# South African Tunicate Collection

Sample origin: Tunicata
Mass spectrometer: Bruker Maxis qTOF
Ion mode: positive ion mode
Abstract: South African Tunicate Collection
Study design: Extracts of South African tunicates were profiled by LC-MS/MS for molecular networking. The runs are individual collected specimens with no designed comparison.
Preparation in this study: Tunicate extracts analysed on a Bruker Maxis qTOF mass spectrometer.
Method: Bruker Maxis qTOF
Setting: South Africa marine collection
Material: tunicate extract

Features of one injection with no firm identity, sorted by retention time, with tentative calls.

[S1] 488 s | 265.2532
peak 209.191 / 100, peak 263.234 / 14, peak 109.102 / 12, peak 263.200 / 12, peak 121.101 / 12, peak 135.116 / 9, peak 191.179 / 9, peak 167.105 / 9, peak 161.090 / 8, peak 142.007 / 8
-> Likely formula C18H32O ([M+H]+, ion C18H33O+). Estimated probability 0.79.
Assigned peaks: 109.102: C8H13+ | 121.101: C9H13+ | 135.116: C10H15+ | 191.179: C14H23+ loss of C4H10O | 209.191: C14H25O+ loss of C4H8

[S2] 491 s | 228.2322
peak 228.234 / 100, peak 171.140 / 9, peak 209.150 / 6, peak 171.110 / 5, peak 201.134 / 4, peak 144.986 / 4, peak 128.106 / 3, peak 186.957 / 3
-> Ion formula probably C14H30NO+.

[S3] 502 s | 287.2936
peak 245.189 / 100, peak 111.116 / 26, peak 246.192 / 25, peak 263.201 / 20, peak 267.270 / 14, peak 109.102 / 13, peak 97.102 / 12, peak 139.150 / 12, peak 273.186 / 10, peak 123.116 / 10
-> No confident match or formula.

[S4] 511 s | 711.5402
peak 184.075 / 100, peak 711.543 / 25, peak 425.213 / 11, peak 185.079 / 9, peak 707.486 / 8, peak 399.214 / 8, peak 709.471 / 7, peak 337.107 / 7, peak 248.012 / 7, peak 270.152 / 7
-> Tentatively the lipid SM 35:4;O2 (C40H75N2O6P, [M+H]+). A better scan would help confirm this. Estimated probability 0.69.

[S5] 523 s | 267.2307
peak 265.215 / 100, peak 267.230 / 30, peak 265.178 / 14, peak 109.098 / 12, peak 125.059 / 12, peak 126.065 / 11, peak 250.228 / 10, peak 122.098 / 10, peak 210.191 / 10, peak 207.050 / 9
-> Ion formula probably C17H31O2+. Another ion of the same compound would help confirm this.

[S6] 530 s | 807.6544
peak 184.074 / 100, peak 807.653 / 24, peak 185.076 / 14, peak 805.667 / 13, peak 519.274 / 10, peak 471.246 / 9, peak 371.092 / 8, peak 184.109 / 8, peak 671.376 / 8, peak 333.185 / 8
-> Ion formula probably C44H92N2O8P+. Estimated probability 0.68.
Assigned peaks: 184.074: C5H15NO4P+ | 184.109: C6H19NO3P+ | 807.653: precursor

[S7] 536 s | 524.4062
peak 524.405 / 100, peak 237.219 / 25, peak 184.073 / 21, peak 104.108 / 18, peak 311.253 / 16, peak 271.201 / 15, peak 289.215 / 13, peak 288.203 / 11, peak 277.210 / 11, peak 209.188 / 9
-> Likely formula C27H58NO6P ([M+H]+, ion C27H59NO6P+).

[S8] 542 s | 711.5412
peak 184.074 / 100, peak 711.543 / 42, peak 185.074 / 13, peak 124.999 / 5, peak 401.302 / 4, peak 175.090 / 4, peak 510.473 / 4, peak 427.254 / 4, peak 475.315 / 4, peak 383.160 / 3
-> Likely the lipid SM 35:4;O2 (C40H75N2O6P, [M+H]+). Estimated probability 0.79.
Assigned peaks: 184.074: C5H15NO4P+ | 711.543: precursor

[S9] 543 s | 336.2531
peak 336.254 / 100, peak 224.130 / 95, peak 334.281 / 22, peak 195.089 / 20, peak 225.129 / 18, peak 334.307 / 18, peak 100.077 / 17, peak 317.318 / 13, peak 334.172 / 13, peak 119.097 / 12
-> The ion is C20H34NO3+.

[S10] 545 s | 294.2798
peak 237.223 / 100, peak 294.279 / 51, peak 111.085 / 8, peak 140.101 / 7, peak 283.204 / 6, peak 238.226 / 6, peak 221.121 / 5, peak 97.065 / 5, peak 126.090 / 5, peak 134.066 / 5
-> Ion formula probably C19H36NO+. Estimated probability 0.71.
Assigned peaks: 97.065: C6H9O+ | 237.223: C16H29O+ loss of C3H7N | 294.279: precursor

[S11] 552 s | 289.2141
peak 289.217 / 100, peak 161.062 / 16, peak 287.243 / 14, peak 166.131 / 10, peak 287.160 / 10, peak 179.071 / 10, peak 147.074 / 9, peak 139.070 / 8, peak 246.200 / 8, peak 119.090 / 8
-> Ion formula probably C17H30NaO2+. Another ion of the same compound would help confirm this.

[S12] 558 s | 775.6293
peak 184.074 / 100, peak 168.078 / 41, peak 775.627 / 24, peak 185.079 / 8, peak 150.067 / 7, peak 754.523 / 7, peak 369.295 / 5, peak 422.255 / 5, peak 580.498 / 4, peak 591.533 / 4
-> Likely formula C43H87N2O7P ([M+H]+, ion C43H88N2O7P+). Estimated probability 0.71.
Assigned peaks: 168.078: C5H15NO3P+ | 184.074: C5H15NO4P+ | 775.627: precursor

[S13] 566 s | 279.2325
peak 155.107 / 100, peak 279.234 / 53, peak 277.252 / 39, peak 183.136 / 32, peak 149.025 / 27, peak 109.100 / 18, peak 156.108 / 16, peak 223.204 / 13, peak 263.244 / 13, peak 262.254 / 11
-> Likely formula C18H30O2 ([M+H]+, ion C18H31O2+).

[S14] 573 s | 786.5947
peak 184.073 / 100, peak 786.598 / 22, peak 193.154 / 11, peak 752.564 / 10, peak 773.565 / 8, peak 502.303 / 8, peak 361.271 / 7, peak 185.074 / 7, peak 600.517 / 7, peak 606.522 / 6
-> Ion formula probably C44H85NO8P+. Estimated probability 0.52.
Assigned peaks: 184.073: C5H15NO4P+ | 361.271: C23H37O3+ | 752.564: C43H79NO7P+ loss of CH6O | 786.598: precursor

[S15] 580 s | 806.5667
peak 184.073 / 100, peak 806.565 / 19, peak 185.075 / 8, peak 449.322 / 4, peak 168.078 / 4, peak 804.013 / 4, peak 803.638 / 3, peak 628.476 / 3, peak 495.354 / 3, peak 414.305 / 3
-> Likely the lipid PC 38:6 (C46H80NO8P, [M+H]+). Estimated probability 0.74.
Assigned peaks: 168.078: C5H15NO3P+ | 184.073: C5H15NO4P+ | 449.322: C27H46O3P+ | 806.565: precursor
